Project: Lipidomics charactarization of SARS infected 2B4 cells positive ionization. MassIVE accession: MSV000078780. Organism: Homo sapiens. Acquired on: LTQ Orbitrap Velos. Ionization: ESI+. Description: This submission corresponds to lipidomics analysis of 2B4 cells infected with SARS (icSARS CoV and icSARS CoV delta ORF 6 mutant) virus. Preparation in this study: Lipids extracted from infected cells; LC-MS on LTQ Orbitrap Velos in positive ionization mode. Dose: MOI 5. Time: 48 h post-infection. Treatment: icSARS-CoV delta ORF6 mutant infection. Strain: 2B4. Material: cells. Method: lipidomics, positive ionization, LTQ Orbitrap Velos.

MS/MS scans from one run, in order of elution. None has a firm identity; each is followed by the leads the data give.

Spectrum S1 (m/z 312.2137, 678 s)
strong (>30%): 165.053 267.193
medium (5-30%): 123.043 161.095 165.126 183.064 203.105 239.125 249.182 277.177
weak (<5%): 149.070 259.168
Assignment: Likely formula C17H26O4 ([M+NH4]+, ion C17H30NO4+).
Annotated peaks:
m/z 277.177 C17H25O3+ (loss of H2O + NH3)
m/z 267.193 C16H27O3+ (loss of CH3NO)
m/z 259.168 C17H23O2+ (loss of 2 H2O + NH3)
m/z 249.182 C16H25O2+ (loss of CH5NO2)
m/z 239.125 C13H19O4+ (loss of C4H11N)
m/z 183.064 C9H11O4+
m/z 165.126 C11H17O+
m/z 165.053 C9H9O3+
m/z 161.095 C11H13O+
m/z 123.043 C7H7O2+

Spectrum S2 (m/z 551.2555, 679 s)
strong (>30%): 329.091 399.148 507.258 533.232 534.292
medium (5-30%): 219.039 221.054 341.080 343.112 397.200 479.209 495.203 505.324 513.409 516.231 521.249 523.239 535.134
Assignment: Ion formula probably C30H40NaO8+. This scan alone may not settle the call.

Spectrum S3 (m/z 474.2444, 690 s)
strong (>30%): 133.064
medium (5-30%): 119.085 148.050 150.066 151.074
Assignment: Ion formula probably C26H36NO7+. This scan alone may not settle the call.
Annotated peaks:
m/z 151.074 C9H11O2+
m/z 133.064 C9H9O+
m/z 119.085 C9H11+

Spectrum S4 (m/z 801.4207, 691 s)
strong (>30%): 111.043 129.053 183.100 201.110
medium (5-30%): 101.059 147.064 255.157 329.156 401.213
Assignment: Ion formula probably C40H65O16+.
Annotated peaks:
m/z 401.213 C20H33O8+
m/z 329.156 C16H25O7+
m/z 255.157 C14H23O4+
m/z 201.110 C10H17O4+
m/z 183.100 C10H15O3+
m/z 147.064 C6H11O4+
m/z 129.053 C6H9O3+
m/z 111.043 C6H7O2+
m/z 101.059 C5H9O2+
Structure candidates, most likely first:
(AA-BD)2 cylic, O=C1CCCCC(=O)OCCCCOC(=O)CCCCC(=O)OCCCCO1 as [2M+H]+, p=17%
O=C1CCCCC(=O)OCCCCOC(=O)CCCCC(=O)OCCCCOC(=O)CCCCC(=O)OCCCCOC(=O)CCCCC(=O)OCCCCO1 as [M+H]+, p=11%
CC1COC(=O)CCCCC(=O)OCC(C)COC(=O)CCCCC(=O)OC1 as [2M+H]+ (in silico), p=3%
CC1OC(=O)CCCCC(=O)OC(C)C(C)OC(=O)CCCCC(=O)OC1C as [2M+H]+ (in silico), p=3%
something else, p=66%

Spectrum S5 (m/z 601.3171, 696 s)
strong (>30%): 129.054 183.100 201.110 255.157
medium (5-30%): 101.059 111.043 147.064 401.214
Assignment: [M+H]+ of C30H48O12; probably (AA-BD)3 cyclic, O=C1CCCCC(=O)OCCCCOC(=O)CCCCC(=O)OCCCCOC(=O)CCCCC(=O)OCCCCO1 or a near isomer.
Annotated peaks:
m/z 401.214 C20H33O8+
m/z 255.157 C14H23O4+
m/z 201.110 C10H17O4+
m/z 183.100 C10H15O3+
m/z 147.064 C6H11O4+
m/z 129.054 C6H9O3+
m/z 111.043 C6H7O2+
m/z 101.059 C5H9O2+
Structure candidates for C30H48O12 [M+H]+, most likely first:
(AA-BD)3 cyclic, O=C1CCCCC(=O)OCCCCOC(=O)CCCCC(=O)OCCCCOC(=O)CCCCC(=O)OCCCCO1, p=40%
something else, p=60%

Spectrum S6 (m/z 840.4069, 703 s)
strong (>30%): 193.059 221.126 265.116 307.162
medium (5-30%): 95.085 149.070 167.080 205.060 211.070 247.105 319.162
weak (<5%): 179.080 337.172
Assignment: Fragments with one fitting formula: 167.080 C8H11N2O2+, 95.085 C7H11+. Formula: undetermined. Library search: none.

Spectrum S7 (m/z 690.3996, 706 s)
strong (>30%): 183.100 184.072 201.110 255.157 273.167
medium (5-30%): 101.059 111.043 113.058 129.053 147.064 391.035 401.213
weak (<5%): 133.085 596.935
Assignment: Candidate ion formulas, none certain: C34H60NO13+ 0.64. If right, neutral C34H56O13, [M+NH4]+. If C34H60NO13+: peaks explained: 401.213 C20H33O8+, 273.167 C14H25O5+, 255.157 C14H23O4+, 201.110 C10H17O4+, 183.100 C10H15O3+, 147.064 C6H11O4+, 133.085 C6H13O3+, 129.053 C6H9O3+, 113.058 C6H9O2+, 111.043 C6H7O2+, 101.059 C5H9O2+. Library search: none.

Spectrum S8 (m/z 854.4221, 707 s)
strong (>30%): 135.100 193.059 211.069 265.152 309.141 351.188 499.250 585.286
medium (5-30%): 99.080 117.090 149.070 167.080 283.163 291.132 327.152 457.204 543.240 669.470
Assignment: Fragments with one fitting formula: 167.080 C8H11N2O2+, 135.100 C6H15O3+, 117.090 C6H13O2+, 99.080 C6H11O+. Formula: undetermined. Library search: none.
